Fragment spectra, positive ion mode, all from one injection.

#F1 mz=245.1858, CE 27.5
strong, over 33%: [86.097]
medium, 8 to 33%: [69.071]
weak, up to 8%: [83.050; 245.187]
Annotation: Tentatively H-Leu-Ile-OH, CCC(C)C(NC(=O)C(N)CC(C)C)C(=O)O or a related isomer (C12H24N2O3, [M+H]+). Confidence 0.52.
Ranked candidates for C12H24N2O3 [M+H]+: Isoleucylisoleucine, CCC(C)C(N)C(=O)NC(C(=O)O)C(C)CC (0.06) | Leucylleucine, CC(C)CC(N)C(=O)NC(CC(C)C)C(=O)O (0.05) | H-Leu-Ile-OH, CCC(C)C(NC(=O)C(N)CC(C)C)C(=O)O (0.05) | H-Ile-Leu-OH, CCC(C)C(N)C(=O)NC(CC(C)C)C(=O)O (0.04) | other (0.80)
Fragment ions: 69.071: C5H9+ (loss of C7H16N2O3) | 86.097: C5H12N+ (loss of C7H13NO3) | 245.187: C12H25N2O3+ (precursor)

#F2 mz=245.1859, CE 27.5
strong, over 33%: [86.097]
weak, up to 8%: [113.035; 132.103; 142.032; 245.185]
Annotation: Tentatively H-Leu-Ile-OH, CCC(C)C(NC(=O)C(N)CC(C)C)C(=O)O or a related isomer (C12H24N2O3, [M+H]+). Confidence 0.52.
Ranked candidates for C12H24N2O3 [M+H]+: Isoleucylisoleucine, CCC(C)C(N)C(=O)NC(C(=O)O)C(C)CC (0.06) | Leucylleucine, CC(C)CC(N)C(=O)NC(CC(C)C)C(=O)O (0.05) | H-Leu-Ile-OH, CCC(C)C(NC(=O)C(N)CC(C)C)C(=O)O (0.05) | H-Ile-Leu-OH, CCC(C)C(N)C(=O)NC(CC(C)C)C(=O)O (0.04) | other (0.80)
Fragment ions: 86.097: C5H12N+ (loss of C7H13NO3) | 132.103: C6H14NO2+ (loss of C6H11NO) | 245.185: C12H25N2O3+ (precursor)

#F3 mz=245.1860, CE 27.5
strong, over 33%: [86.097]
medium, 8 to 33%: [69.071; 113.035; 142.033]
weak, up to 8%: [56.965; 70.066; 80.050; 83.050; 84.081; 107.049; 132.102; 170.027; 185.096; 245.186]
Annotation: Likely H-Leu-Ile-OH, CCC(C)C(NC(=O)C(N)CC(C)C)C(=O)O or a close isomer (C12H24N2O3, [M+H]+). Confidence 0.71.
Ranked candidates for C12H24N2O3 [M+H]+: H-Leu-Ile-OH, CCC(C)C(NC(=O)C(N)CC(C)C)C(=O)O (0.10) | Leucylleucine, CC(C)CC(N)C(=O)NC(CC(C)C)C(=O)O (0.05) | H-Ile-Leu-OH, CCC(C)C(N)C(=O)NC(CC(C)C)C(=O)O (0.05) | Isoleucylisoleucine, CCC(C)C(N)C(=O)NC(C(=O)O)C(C)CC (0.04) | other (0.76)
Fragment ions: 69.071: C5H9+ (loss of C7H16N2O3) | 86.097: C5H12N+ (loss of C7H13NO3) | 113.035: C4H5N2O2+ (loss of C8H20O) | 245.186: C12H25N2O3+ (precursor)

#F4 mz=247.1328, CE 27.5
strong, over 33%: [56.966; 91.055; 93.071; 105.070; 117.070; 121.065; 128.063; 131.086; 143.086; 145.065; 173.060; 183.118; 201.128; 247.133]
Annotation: Losses from the precursor: CH2O2 to 201.128, CH2O2 + H2O to 183.118. Small ions: 143.086 C11H11+, 131.086 C10H11+, 121.065 C8H9O+, 117.070 C9H9+, 105.070 C8H9+, 91.055 C7H7+. Commonly read as 91.055 (benzyl or tropylium), though other structures fit. No confident formula. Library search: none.

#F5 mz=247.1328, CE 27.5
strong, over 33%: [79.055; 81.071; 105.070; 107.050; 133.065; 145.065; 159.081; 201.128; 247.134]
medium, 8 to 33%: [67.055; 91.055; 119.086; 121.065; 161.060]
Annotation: Tentatively PPOH, C#CCOc1ccccc1CCCCCC(=O)O (C15H18O3, [M+H]+). Confidence 0.58.
Ranked candidates for C15H18O3 [M+H]+: PPOH, C#CCOc1ccccc1CCCCCC(=O)O (0.58) | other (0.42)
Fragment ions: 67.055: C5H7+ (loss of C10H12O3) | 79.055: C6H7+ (loss of C9H12O3) | 81.071: C6H9+ (loss of C9H10O3) | 91.055: C7H7+ (loss of C8H12O3) | 105.070: C8H9+ (loss of C7H10O3) | 107.050: C7H7O+ (loss of C8H12O2) | 119.086: C9H11+ (loss of C6H8O3) | 121.065: C8H9O+ (loss of C7H10O2) | 133.065: C9H9O+ (loss of C6H10O2) | 145.065: C10H9O+ (loss of C5H10O2) | 159.081: C11H11O+ (loss of C4H8O2) | 161.060: C10H9O2+ (loss of C5H10O) | 201.128: C14H17O+ (loss of CH2O2) | 247.134: C15H19O3+ (precursor)

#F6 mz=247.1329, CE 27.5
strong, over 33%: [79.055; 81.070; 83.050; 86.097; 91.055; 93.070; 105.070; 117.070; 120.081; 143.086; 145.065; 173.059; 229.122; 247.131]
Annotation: Losses from the precursor: H2O to 229.122. Small ions: 143.086 C11H11+, 117.070 C9H9+, 105.070 C8H9+, 93.070 C7H9+, 91.055 C7H7+, 86.097 C5H12N+, 81.070 C6H9+. Commonly read as 91.055 (benzyl or tropylium), 86.097 (leucine or isoleucine immonium), though other structures fit. No confident formula. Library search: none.

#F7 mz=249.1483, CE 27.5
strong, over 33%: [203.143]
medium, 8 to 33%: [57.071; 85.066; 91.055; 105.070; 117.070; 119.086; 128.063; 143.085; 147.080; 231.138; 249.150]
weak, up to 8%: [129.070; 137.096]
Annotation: C15H21O3+; most likely C15H20O3 as [M+H]+. No structure assigned. Confidence 0.81.
Fragment ions: 57.071: C4H9+ (loss of C11H12O3) | 85.066: C5H9O+ (loss of C10H12O2) | 91.055: C7H7+ (loss of C8H14O3) | 105.070: C8H9+ (loss of C7H12O3) | 117.070: C9H9+ (loss of C6H12O3) | 119.086: C9H11+ (loss of C6H10O3) | 128.063: C10H8+• | 129.070: C10H9+ (loss of C5H12O3) | 137.096: C9H13O+ (loss of C6H8O2) | 143.085: C11H11+ (loss of C4H10O3) | 147.080: C10H11O+ (loss of C5H10O2) | 203.143: C14H19O+ (loss of CH2O2) | 231.138: C15H19O2+ (loss of H2O) | 249.150: C15H21O3+ (precursor)

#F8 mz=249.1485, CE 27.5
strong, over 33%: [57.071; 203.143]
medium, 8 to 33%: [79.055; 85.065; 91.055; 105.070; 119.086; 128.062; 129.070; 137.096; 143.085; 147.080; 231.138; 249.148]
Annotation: C15H21O3+; most likely C15H20O3 as [M+H]+. No structure assigned. Confidence 0.82.
Fragment ions: 57.071: C4H9+ (loss of C11H12O3) | 79.055: C6H7+ (loss of C9H14O3) | 85.065: C5H9O+ (loss of C10H12O2) | 91.055: C7H7+ (loss of C8H14O3) | 105.070: C8H9+ (loss of C7H12O3) | 119.086: C9H11+ (loss of C6H10O3) | 128.062: C10H8+• | 129.070: C10H9+ (loss of C5H12O3) | 137.096: C9H13O+ (loss of C6H8O2) | 143.085: C11H11+ (loss of C4H10O3) | 147.080: C10H11O+ (loss of C5H10O2) | 203.143: C14H19O+ (loss of CH2O2) | 231.138: C15H19O2+ (loss of H2O) | 249.148: C15H21O3+ (precursor)

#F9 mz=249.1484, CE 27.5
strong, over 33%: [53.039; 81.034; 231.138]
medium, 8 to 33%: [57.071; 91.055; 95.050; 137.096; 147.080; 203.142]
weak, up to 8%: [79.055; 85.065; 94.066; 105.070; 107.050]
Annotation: C15H21O3+; most likely C15H20O3 as [M+H]+. No structure assigned. Confidence 0.84.
Fragment ions: 53.039: C4H5+ (loss of C11H16O3) | 57.071: C4H9+ (loss of C11H12O3) | 79.055: C6H7+ (loss of C9H14O3) | 81.034: C5H5O+ (loss of C10H16O2) | 85.065: C5H9O+ (loss of C10H12O2) | 91.055: C7H7+ (loss of C8H14O3) | 95.050: C6H7O+ (loss of C9H14O2) | 105.070: C8H9+ (loss of C7H12O3) | 107.050: C7H7O+ (loss of C8H14O2) | 137.096: C9H13O+ (loss of C6H8O2) | 147.080: C10H11O+ (loss of C5H10O2) | 203.142: C14H19O+ (loss of CH2O2) | 231.138: C15H19O2+ (loss of H2O)

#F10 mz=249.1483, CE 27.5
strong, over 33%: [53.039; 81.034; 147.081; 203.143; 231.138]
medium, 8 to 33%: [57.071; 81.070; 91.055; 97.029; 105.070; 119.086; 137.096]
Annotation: C15H21O3+; most likely C15H20O3 as [M+H]+. No structure assigned. Confidence 0.85.
Fragment ions: 53.039: C4H5+ (loss of C11H16O3) | 57.071: C4H9+ (loss of C11H12O3) | 81.034: C5H5O+ (loss of C10H16O2) | 81.070: C6H9+ (loss of C9H12O3) | 91.055: C7H7+ (loss of C8H14O3) | 97.029: C5H5O2+ (loss of C10H16O) | 105.070: C8H9+ (loss of C7H12O3) | 119.086: C9H11+ (loss of C6H10O3) | 137.096: C9H13O+ (loss of C6H8O2) | 147.081: C10H11O+ (loss of C5H10O2) | 203.143: C14H19O+ (loss of CH2O2) | 231.138: C15H19O2+ (loss of H2O)

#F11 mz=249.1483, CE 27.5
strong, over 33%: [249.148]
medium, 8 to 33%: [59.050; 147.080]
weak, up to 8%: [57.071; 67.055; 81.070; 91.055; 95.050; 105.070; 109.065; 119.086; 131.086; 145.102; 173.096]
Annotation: C15H21O3+; most likely C15H20O3 as [M+H]+. No structure assigned. Confidence 0.74.
Fragment ions: 57.071: C4H9+ (loss of C11H12O3) | 59.050: C3H7O+ (loss of C12H14O2) | 67.055: C5H7+ (loss of C10H14O3) | 81.070: C6H9+ (loss of C9H12O3) | 91.055: C7H7+ (loss of C8H14O3) | 95.050: C6H7O+ (loss of C9H14O2) | 105.070: C8H9+ (loss of C7H12O3) | 109.065: C7H9O+ (loss of C8H12O2) | 119.086: C9H11+ (loss of C6H10O3) | 131.086: C10H11+ (loss of C5H10O3) | 145.102: C11H13+ (loss of C4H8O3) | 147.080: C10H11O+ (loss of C5H10O2) | 173.096: C12H13O+ (loss of C3H8O2) | 249.148: C15H21O3+ (precursor)

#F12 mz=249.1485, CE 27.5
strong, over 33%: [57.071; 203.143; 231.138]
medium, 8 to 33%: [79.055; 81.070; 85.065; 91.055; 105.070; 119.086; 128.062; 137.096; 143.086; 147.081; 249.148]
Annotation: C15H21O3+; most likely C15H20O3 as [M+H]+. No structure assigned. Confidence 0.82.
Fragment ions: 57.071: C4H9+ (loss of C11H12O3) | 79.055: C6H7+ (loss of C9H14O3) | 81.070: C6H9+ (loss of C9H12O3) | 85.065: C5H9O+ (loss of C10H12O2) | 91.055: C7H7+ (loss of C8H14O3) | 105.070: C8H9+ (loss of C7H12O3) | 119.086: C9H11+ (loss of C6H10O3) | 128.062: C10H8+• | 137.096: C9H13O+ (loss of C6H8O2) | 143.086: C11H11+ (loss of C4H10O3) | 147.081: C10H11O+ (loss of C5H10O2) | 203.143: C14H19O+ (loss of CH2O2) | 231.138: C15H19O2+ (loss of H2O) | 249.148: C15H21O3+ (precursor)

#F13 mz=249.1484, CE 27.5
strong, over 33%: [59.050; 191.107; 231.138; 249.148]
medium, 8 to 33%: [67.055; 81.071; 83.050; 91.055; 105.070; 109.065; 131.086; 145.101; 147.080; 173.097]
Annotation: Losses from the precursor: H2O to 231.138. Small ions: 145.101 C11H13+, 131.086 C10H11+, 109.065 C7H9O+, 105.070 C8H9+, 91.055 C7H7+, 83.050 C5H7O+, 81.071 C6H9+. Commonly read as 91.055 (benzyl or tropylium), though other structures fit. No confident formula. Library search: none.

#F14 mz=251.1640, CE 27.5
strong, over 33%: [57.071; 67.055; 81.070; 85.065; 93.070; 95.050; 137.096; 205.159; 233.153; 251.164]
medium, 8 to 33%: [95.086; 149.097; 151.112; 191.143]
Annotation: C15H23O3+; most likely C15H22O3 as [M+H]+. No structure assigned. Confidence 0.84.
Fragment ions: 57.071: C4H9+ (loss of C11H14O3) | 67.055: C5H7+ (loss of C10H16O3) | 81.070: C6H9+ (loss of C9H14O3) | 85.065: C5H9O+ (loss of C10H14O2) | 93.070: C7H9+ (loss of C8H14O3) | 95.050: C6H7O+ (loss of C9H16O2) | 95.086: C7H11+ (loss of C8H12O3) | 137.096: C9H13O+ (loss of C6H10O2) | 149.097: C10H13O+ (loss of C5H10O2) | 151.112: C10H15O+ (loss of C5H8O2) | 191.143: C13H19O+ (loss of C2H4O2) | 205.159: C14H21O+ (loss of CH2O2) | 233.153: C15H21O2+ (loss of H2O) | 251.164: C15H23O3+ (precursor)

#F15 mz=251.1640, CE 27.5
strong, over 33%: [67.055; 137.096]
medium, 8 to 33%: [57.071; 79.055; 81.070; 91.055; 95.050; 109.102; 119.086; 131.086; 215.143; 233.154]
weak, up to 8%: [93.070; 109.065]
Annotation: C15H23O3+; most likely C15H22O3 as [M+H]+. No structure assigned. Confidence 0.77.
Fragment ions: 57.071: C4H9+ (loss of C11H14O3) | 67.055: C5H7+ (loss of C10H16O3) | 79.055: C6H7+ (loss of C9H16O3) | 81.070: C6H9+ (loss of C9H14O3) | 91.055: C7H7+ (loss of C8H16O3) | 93.070: C7H9+ (loss of C8H14O3) | 95.050: C6H7O+ (loss of C9H16O2) | 109.065: C7H9O+ (loss of C8H14O2) | 109.102: C8H13+ (loss of C7H10O3) | 119.086: C9H11+ (loss of C6H12O3) | 131.086: C10H11+ (loss of C5H12O3) | 137.096: C9H13O+ (loss of C6H10O2) | 215.143: C15H19O+ (loss of 2 H2O) | 233.154: C15H21O2+ (loss of H2O)

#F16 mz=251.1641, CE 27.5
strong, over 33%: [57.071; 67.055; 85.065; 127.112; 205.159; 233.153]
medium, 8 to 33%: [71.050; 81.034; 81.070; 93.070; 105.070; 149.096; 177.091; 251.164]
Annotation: C15H23O3+; most likely C15H22O3 as [M+H]+. No structure assigned. Confidence 0.84.
Fragment ions: 57.071: C4H9+ (loss of C11H14O3) | 67.055: C5H7+ (loss of C10H16O3) | 71.050: C4H7O+ (loss of C11H16O2) | 81.034: C5H5O+ (loss of C10H18O2) | 81.070: C6H9+ (loss of C9H14O3) | 85.065: C5H9O+ (loss of C10H14O2) | 93.070: C7H9+ (loss of C8H14O3) | 105.070: C8H9+ (loss of C7H14O3) | 127.112: C8H15O+ (loss of C7H8O2) | 149.096: C10H13O+ (loss of C5H10O2) | 177.091: C11H13O2+ (loss of C4H10O) | 205.159: C14H21O+ (loss of CH2O2) | 233.153: C15H21O2+ (loss of H2O) | 251.164: C15H23O3+ (precursor)

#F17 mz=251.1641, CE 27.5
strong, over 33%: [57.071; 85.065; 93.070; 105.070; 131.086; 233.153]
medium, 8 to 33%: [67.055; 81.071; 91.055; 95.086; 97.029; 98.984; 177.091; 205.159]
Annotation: C15H23O3+; most likely C15H22O3 as [M+H]+. No structure assigned. Confidence 0.72.
Fragment ions: 57.071: C4H9+ (loss of C11H14O3) | 67.055: C5H7+ (loss of C10H16O3) | 81.071: C6H9+ (loss of C9H14O3) | 85.065: C5H9O+ (loss of C10H14O2) | 91.055: C7H7+ (loss of C8H16O3) | 93.070: C7H9+ (loss of C8H14O3) | 95.086: C7H11+ (loss of C8H12O3) | 97.029: C5H5O2+ (loss of C10H18O) | 105.070: C8H9+ (loss of C7H14O3) | 131.086: C10H11+ (loss of C5H12O3) | 177.091: C11H13O2+ (loss of C4H10O) | 205.159: C14H21O+ (loss of CH2O2) | 233.153: C15H21O2+ (loss of H2O)

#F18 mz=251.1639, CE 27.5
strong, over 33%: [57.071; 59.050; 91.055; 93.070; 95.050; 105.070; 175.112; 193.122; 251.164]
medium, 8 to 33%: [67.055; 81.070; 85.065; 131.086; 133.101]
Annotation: C15H23O3+; most likely C15H22O3 as [M+H]+. No structure assigned. Confidence 0.72.
Fragment ions: 57.071: C4H9+ (loss of C11H14O3) | 59.050: C3H7O+ (loss of C12H16O2) | 67.055: C5H7+ (loss of C10H16O3) | 81.070: C6H9+ (loss of C9H14O3) | 85.065: C5H9O+ (loss of C10H14O2) | 91.055: C7H7+ (loss of C8H16O3) | 93.070: C7H9+ (loss of C8H14O3) | 95.050: C6H7O+ (loss of C9H16O2) | 105.070: C8H9+ (loss of C7H14O3) | 131.086: C10H11+ (loss of C5H12O3) | 133.101: C10H13+ (loss of C5H10O3) | 175.112: C12H15O+ (loss of C3H8O2) | 193.122: C12H17O2+ (loss of C3H6O) | 251.164: C15H23O3+ (precursor)

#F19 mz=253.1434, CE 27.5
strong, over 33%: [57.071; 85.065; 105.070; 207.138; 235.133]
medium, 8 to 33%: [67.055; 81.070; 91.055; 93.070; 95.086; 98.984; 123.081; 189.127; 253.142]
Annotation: C14H21O4+; most likely C14H20O4 as [M+H]+. No structure assigned. Confidence 0.85.
Ranked candidates for C14H20O4 [M+H]+: CC(C)=CCCC1=CCC(C(=O)O)C(C(=O)O)C1 (0.10) | other (0.90)
Fragment ions: 57.071: C4H9+ (loss of C10H12O4) | 67.055: C5H7+ (loss of C9H14O4) | 81.070: C6H9+ (loss of C8H12O4) | 85.065: C5H9O+ (loss of C9H12O3) | 91.055: C7H7+ (loss of C7H14O4) | 93.070: C7H9+ (loss of C7H12O4) | 95.086: C7H11+ (loss of C7H10O4) | 105.070: C8H9+ (loss of C6H12O4) | 123.081: C8H11O+ (loss of C6H10O3) | 189.127: C13H17O+ (loss of CH2O2 + H2O) | 207.138: C13H19O2+ (loss of CH2O2) | 235.133: C14H19O3+ (loss of H2O) | 253.142: C14H21O4+ (precursor)

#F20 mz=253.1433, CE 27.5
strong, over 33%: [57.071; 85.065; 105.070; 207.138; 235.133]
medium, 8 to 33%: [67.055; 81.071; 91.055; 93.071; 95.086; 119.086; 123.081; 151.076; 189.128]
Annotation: C14H21O4+; most likely C14H20O4 as [M+H]+. No structure assigned. Confidence 0.85.
Ranked candidates for C14H20O4 [M+H]+: CC(C)=CCCC1=CCC(C(=O)O)C(C(=O)O)C1 (0.10) | other (0.90)
Fragment ions: 57.071: C4H9+ (loss of C10H12O4) | 67.055: C5H7+ (loss of C9H14O4) | 81.071: C6H9+ (loss of C8H12O4) | 85.065: C5H9O+ (loss of C9H12O3) | 91.055: C7H7+ (loss of C7H14O4) | 93.071: C7H9+ (loss of C7H12O4) | 95.086: C7H11+ (loss of C7H10O4) | 105.070: C8H9+ (loss of C6H12O4) | 119.086: C9H11+ (loss of C5H10O4) | 123.081: C8H11O+ (loss of C6H10O3) | 151.076: C9H11O2+ (loss of C5H10O2) | 189.128: C13H17O+ (loss of CH2O2 + H2O) | 207.138: C13H19O2+ (loss of CH2O2) | 235.133: C14H19O3+ (loss of H2O)

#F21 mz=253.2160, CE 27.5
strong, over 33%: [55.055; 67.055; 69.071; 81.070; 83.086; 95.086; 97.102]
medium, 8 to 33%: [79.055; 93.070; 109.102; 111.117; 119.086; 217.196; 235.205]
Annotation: Tentatively the lipid FA 16:1;O (C16H30O3, [M+H-H2O]+). Confidence 0.66.
Fragment ions: 55.055: C4H7+ (loss of C12H22O2) | 67.055: C5H7+ (loss of C11H22O2) | 69.071: C5H9+ (loss of C11H20O2) | 79.055: C6H7+ (loss of C10H22O2) | 81.070: C6H9+ (loss of C10H20O2) | 83.086: C6H11+ (loss of C10H18O2) | 93.070: C7H9+ (loss of C9H20O2) | 95.086: C7H11+ (loss of C9H18O2) | 97.102: C7H13+ (loss of C9H16O2) | 109.102: C8H13+ (loss of C8H16O2) | 111.117: C8H15+ (loss of C8H14O2) | 119.086: C9H11+ (loss of C7H18O2) | 217.196: C16H25+ (loss of 2 H2O)

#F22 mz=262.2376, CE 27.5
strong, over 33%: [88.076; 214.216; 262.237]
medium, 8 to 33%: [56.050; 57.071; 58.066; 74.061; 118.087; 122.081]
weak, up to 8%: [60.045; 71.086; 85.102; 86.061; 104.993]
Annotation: Tentatively N,N-bis(2-hydroxyethyl)decan-1-amine oxide, CCCCCCCCCC[N+]([O-])(CCO)CCO or a related isomer (C14H31NO3, [M+H]+). Confidence 0.63.
Ranked candidates for C14H31NO3 [M+H]+: N,N-bis(2-hydroxyethyl)decan-1-amine oxide, CCCCCCCCCC[N+]([O-])(CCO)CCO (0.63) | other (0.37)
Fragment ions: 56.050: C3H6N+ | 57.071: C4H9+ | 58.066: C3H8N+ | 60.045: C2H6NO+ | 71.086: C5H11+ (loss of C9H21NO3) | 74.061: C3H8NO+ (loss of C11H24O2) | 85.102: C6H13+ (loss of C8H19NO3) | 86.061: C4H8NO+ (loss of C10H24O2) | 88.076: C4H10NO+ (loss of C10H22O2) | 118.087: C5H12NO2+ (loss of C9H20O) | 122.081: C4H12NO3+ (loss of C10H20) | 214.216: C13H28NO+ (loss of CH4O2) | 262.237: C14H32NO3+ (precursor)

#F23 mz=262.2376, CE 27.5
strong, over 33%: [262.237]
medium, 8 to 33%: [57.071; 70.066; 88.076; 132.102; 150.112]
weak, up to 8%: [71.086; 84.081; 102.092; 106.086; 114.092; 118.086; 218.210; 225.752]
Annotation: Tentatively tris(2-hydroxyethyl)-octylazanium, CCCCCCCC[N+](CCO)(CCO)CCO (C14H32NO3, [M]+). Likely class: Organonitrogen compounds. Confidence 0.68.
Ranked candidates for C14H32NO3 [M]+: tris(2-hydroxyethyl)-octylazanium, CCCCCCCC[N+](CCO)(CCO)CCO (0.68) | other (0.32)
Fragment ions: 57.071: C4H9+ | 70.066: C4H8N+ (loss of C10H24O3) | 71.086: C5H11+ (loss of C9H21NO3) | 84.081: C5H10N+ (loss of C9H22O3) | 88.076: C4H10NO+ (loss of C10H22O2) | 102.092: C5H12NO+ (loss of C9H20O2) | 106.086: C4H12NO2+ (loss of C10H20O) | 114.092: C6H12NO+ (loss of C8H20O2) | 118.086: C5H12NO2+ (loss of C9H20O) | 132.102: C6H14NO2+ (loss of C8H18O) | 150.112: C6H16NO3+ (loss of C8H16) | 262.237: C14H32NO3+ (precursor)

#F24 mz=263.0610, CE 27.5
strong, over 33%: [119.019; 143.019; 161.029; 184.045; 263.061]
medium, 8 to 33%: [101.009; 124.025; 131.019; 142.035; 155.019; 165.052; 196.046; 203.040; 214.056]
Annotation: Losses from the precursor: C2H4O2 to 203.040, C5H8O4 to 131.019, C6H10O5 to 101.009. No confident formula. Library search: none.

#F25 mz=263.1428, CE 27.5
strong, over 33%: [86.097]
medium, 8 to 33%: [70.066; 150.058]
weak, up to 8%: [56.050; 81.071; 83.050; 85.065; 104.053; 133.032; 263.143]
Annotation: C11H23N2O3S+; most likely C11H22N2O3S as [M+H]+. No structure assigned. Confidence 0.92.
Ranked candidates for C11H22N2O3S [M+H]+: Leu-met, CSCCC(NC(=O)C(N)CC(C)C)C(=O)O (0.17) | H-Ile-Met-OH, CCC(C)C(N)C(=O)NC(CCSC)C(=O)O (0.07) | other (0.76)
Fragment ions: 70.066: C4H8N+ (loss of C7H15NO3S) | 86.097: C5H12N+ (loss of C6H11NO3S) | 150.058: C5H12NO2S+ (loss of C6H11NO) | 263.143: C11H23N2O3S+ (precursor)

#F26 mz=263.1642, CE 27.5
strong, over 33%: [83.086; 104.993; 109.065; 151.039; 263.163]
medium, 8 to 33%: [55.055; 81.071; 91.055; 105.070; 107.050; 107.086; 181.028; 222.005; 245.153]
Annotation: C16H23O3+; most likely C16H22O3 as [M+H]+. No structure assigned. Confidence 0.84.
Ranked candidates for C16H22O3 [M+H]+: chrysotrione A, C=CCCCCCCCCC(=O)C1=C(O)C=CC1=O (0.41) | 4-hydroxy-3-octyl-3H-2-benzofuran-1-one, CCCCCCCCC1OC(=O)c2cccc(O)c21 (0.05) | paecilocin A, CCCCCCCCC1OC(=O)c2c(O)cccc21 (0.04) | other (0.50)
Fragment ions: 55.055: C4H7+ | 81.071: C6H9+ (loss of C10H14O3) | 83.086: C6H11+ (loss of C10H12O3) | 91.055: C7H7+ (loss of C9H16O3) | 105.070: C8H9+ (loss of C8H14O3) | 107.050: C7H7O+ (loss of C9H16O2) | 107.086: C8H11+ (loss of C8H12O3) | 109.065: C7H9O+ (loss of C9H14O2) | 151.039: C8H7O3+ (loss of C8H16) | 245.153: C16H21O2+ (loss of H2O) | 263.163: C16H23O3+ (precursor)

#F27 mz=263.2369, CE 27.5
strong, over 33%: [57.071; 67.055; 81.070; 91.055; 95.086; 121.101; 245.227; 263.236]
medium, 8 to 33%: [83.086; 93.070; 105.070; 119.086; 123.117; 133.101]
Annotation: Losses from the precursor: H2O to 245.227. Small ions: 133.101 C10H13+, 123.117 C9H15+, 121.101 C9H13+, 119.086 C9H11+, 105.070 C8H9+, 95.086 C7H11+, 93.070 C7H9+, 91.055 C7H7+, 83.086 C6H11+, 81.070 C6H9+. Commonly read as 91.055 (benzyl or tropylium), though other structures fit. No confident formula. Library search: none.

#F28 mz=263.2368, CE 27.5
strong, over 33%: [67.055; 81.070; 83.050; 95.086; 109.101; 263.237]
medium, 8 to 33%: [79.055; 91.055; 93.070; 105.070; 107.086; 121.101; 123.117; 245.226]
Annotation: The ion is C18H31O+. Likely class: Fatty Acyls. Confidence 1.00.
Fragment ions: 67.055: C5H7+ (loss of C13H24O) | 79.055: C6H7+ (loss of C12H24O) | 81.070: C6H9+ (loss of C12H22O) | 83.050: C5H7O+ (loss of C13H24) | 91.055: C7H7+ (loss of C11H24O) | 93.070: C7H9+ (loss of C11H22O) | 95.086: C7H11+ (loss of C11H20O) | 105.070: C8H9+ (loss of C10H22O) | 107.086: C8H11+ (loss of C10H20O) | 109.101: C8H13+ (loss of C10H18O) | 121.101: C9H13+ (loss of C9H18O) | 123.117: C9H15+ (loss of C9H16O) | 245.226: C18H29+ (loss of H2O) | 263.237: C18H31O+ (precursor)

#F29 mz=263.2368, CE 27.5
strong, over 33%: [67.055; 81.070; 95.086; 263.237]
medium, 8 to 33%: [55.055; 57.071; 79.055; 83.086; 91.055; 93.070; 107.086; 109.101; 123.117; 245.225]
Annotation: The ion is C18H31O+. Likely class: Fatty Acyls. Confidence 1.00.
Fragment ions: 55.055: C4H7+ | 57.071: C4H9+ | 67.055: C5H7+ (loss of C13H24O) | 79.055: C6H7+ (loss of C12H24O) | 81.070: C6H9+ (loss of C12H22O) | 83.086: C6H11+ (loss of C12H20O) | 91.055: C7H7+ (loss of C11H24O) | 93.070: C7H9+ (loss of C11H22O) | 95.086: C7H11+ (loss of C11H20O) | 107.086: C8H11+ (loss of C10H20O) | 109.101: C8H13+ (loss of C10H18O) | 123.117: C9H15+ (loss of C9H16O) | 263.237: C18H31O+ (precursor)

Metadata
Organism listed for the study: Ginkgo biloba
Acquired on: Q Exactive
Study: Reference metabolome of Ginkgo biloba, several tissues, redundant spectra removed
